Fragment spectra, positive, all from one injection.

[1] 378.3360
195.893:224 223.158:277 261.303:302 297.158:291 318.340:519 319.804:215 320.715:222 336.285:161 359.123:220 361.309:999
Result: Ion formula C22H45NNaO2+; adduct and structure open. Another ion of the same compound would help confirm this. Some main peaks are unassigned, so the spectrum may be mixed. It comes off at 27.7 min.

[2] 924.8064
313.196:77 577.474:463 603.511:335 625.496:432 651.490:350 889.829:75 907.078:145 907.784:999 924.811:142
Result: Ion formula C59H106NO6+; adduct and structure open. It comes off at 27.7 min.

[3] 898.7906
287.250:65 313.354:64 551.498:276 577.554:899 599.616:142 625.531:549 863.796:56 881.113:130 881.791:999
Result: Ion formula C57H104NO6+; adduct and structure open. It comes off at 27.7 min.

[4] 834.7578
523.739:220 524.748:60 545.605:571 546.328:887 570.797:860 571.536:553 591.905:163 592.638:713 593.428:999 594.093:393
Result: Ion formula C52H100NO6+; adduct and structure open. A better scan would help confirm this. Some main peaks are unassigned, so the spectrum may be mixed. It comes off at 27.8 min.

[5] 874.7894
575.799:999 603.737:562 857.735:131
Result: Ion formula C55H104NO6+; adduct and structure open. A better scan would help confirm this. Some main peaks are unassigned, so the spectrum may be mixed. It comes off at 27.8 min.

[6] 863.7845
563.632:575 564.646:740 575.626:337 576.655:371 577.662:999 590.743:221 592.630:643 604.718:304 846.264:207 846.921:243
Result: Ion formula probably C53H103N2O6+. Another ion of the same compound would help confirm this. It comes off at 27.9 min.

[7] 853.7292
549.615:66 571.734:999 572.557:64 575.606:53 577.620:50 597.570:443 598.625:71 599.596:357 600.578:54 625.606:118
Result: Ion formula C53H98NaO6+; adduct and structure open. A better scan would help confirm this. It comes off at 27.9 min.

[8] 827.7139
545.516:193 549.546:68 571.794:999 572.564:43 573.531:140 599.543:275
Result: Ion formula probably C51H96NaO6+. A better scan would help confirm this. Some main peaks are unassigned, so the spectrum may be mixed. It comes off at 27.9 min.

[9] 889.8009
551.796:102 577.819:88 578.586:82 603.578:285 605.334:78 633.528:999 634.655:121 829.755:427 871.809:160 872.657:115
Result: Ion formula probably C55H105N2O6+. Another ion of the same compound would help confirm this. It comes off at 27.9 min.

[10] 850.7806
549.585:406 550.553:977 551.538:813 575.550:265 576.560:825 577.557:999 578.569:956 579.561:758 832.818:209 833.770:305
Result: Ion formula probably C53H102NO6+. What was isolated is the M+2 isotope of that ion. It comes off at 27.9 min.

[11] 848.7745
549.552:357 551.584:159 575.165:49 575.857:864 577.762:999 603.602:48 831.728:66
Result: Ion formula probably C53H102NO6+. It comes off at 27.9 min.

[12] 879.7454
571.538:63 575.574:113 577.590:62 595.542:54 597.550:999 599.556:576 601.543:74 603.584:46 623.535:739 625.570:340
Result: Ion C55H100NaO6+, likely [M+Na]+ of C55H100O6; structure open. A better scan would help confirm this. Confidence 0.82. It comes off at 27.9 min.
Assigned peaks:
m/z 601.543 C36H73O6+
m/z 597.550 C37H73O5+

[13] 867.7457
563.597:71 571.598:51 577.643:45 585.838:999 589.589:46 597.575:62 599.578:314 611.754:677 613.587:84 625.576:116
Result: Ion formula C54H100NaO6+; adduct and structure open. A better scan would help confirm this. Some main peaks are unassigned, so the spectrum may be mixed. It comes off at 28.1 min.

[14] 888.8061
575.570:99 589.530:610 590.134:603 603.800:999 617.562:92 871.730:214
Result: Ion formula probably C56H106NO6+. A better scan would help confirm this. It comes off at 28.1 min.

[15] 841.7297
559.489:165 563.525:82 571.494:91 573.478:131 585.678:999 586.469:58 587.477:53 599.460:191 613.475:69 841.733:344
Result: Ion formula C52H98NaO6+; adduct and structure open. A better scan would help confirm this. It comes off at 28.1 min.

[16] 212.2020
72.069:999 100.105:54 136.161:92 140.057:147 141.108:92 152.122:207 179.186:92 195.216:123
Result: Ion formula probably C13H26NO+. Some main peaks are unassigned, so the spectrum may be mixed. It comes off at 28.1 min.

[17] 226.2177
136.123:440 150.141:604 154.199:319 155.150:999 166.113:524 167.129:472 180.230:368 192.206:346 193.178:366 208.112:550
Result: Ion formula C14H28NO+; adduct and structure open. A better scan would help confirm this. Some main peaks are unassigned, so the spectrum may be mixed. It comes off at 28.1 min.

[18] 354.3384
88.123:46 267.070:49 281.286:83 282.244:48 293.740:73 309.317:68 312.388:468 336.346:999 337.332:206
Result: Ion formula probably C22H44NO2+. A better scan would help confirm this. Some main peaks are unassigned, so the spectrum may be mixed. It comes off at 28.1 min.

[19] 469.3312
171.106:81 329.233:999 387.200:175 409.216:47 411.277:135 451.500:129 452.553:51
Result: Ion formula probably C28H46NaO4+. A better scan would help confirm this. Some main peaks are unassigned, so the spectrum may be mixed. It comes off at 28.2 min.

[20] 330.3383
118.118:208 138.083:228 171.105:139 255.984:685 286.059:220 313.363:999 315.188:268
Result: Ion formula probably C20H44NO2+. Some main peaks are unassigned, so the spectrum may be mixed. It comes off at 28.2 min.

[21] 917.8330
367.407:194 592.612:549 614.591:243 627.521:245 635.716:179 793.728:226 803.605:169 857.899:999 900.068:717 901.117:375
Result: Ion formula C57H109N2O6+; adduct and structure open. Another ion of the same compound would help confirm this. It comes off at 28.3 min.

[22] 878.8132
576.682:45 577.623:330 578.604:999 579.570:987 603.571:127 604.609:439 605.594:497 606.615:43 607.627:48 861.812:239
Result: Ion formula C55H106NO6+; adduct and structure open. What was isolated is the M+2 isotope of that ion. It comes off at 28.3 min.

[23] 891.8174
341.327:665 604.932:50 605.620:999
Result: Ion formula probably C55H107N2O6+. Another ion of the same compound would help confirm this. It comes off at 28.3 min.

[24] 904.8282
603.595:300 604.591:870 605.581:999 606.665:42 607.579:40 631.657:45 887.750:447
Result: Ion formula probably C57H108NO6+. What was isolated is the M+2 isotope of that ion. It comes off at 28.3 min.

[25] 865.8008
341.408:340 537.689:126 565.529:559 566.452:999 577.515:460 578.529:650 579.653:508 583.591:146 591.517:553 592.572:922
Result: Ion formula probably C53H105N2O6+. A better scan would help confirm this. It comes off at 28.3 min.

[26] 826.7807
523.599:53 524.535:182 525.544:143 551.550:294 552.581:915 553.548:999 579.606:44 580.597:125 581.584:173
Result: Ion formula probably C51H102NO6+. What was isolated is the M+2 isotope of that ion. It comes off at 28.3 min.

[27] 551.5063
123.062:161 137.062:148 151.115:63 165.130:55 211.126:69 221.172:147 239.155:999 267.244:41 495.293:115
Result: Ion formula C35H67O4+; adduct and structure open. A better scan would help confirm this. It comes off at 28.3 min.

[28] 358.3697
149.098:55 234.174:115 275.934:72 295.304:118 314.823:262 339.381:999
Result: Ion formula probably C22H48NO2+. It comes off at 28.4 min.

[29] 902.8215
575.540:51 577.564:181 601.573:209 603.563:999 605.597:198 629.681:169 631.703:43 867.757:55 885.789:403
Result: Ion formula C57H108NO6+; adduct and structure open. A better scan would help confirm this. It comes off at 28.4 min.

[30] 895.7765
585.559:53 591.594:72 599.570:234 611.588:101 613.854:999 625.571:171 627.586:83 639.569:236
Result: Ion formula C56H104NaO6+; adduct and structure open. A better scan would help confirm this. It comes off at 28.5 min.

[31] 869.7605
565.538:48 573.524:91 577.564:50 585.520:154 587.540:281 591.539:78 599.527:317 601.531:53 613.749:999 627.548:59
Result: Ion formula probably C56H101O6+. A better scan would help confirm this. It comes off at 28.5 min.

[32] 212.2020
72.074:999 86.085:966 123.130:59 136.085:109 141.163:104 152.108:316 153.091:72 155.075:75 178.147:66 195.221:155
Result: Ion formula probably C13H26NO+. Some main peaks are unassigned, so the spectrum may be mixed. It comes off at 28.5 min.

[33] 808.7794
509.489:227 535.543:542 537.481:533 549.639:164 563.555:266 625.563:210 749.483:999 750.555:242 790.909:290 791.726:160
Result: Ion formula probably C51H102NO5+. Some main peaks are unassigned, so the spectrum may be mixed. It comes off at 28.6 min.

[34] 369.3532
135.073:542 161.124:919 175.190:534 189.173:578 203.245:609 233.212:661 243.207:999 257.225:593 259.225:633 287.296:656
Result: Ion formula C27H45+; adduct and structure open. A better scan would help confirm this. Some main peaks are unassigned, so the spectrum may be mixed. It comes off at 28.6 min.

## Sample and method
Source: Homo sapiens
Mass spectrometer: LTQ Orbitrap Velos
Treatment: viral protein orf10 plasmid
Strain: HEK293T
Time: 48 h
Material: cells
Dataset: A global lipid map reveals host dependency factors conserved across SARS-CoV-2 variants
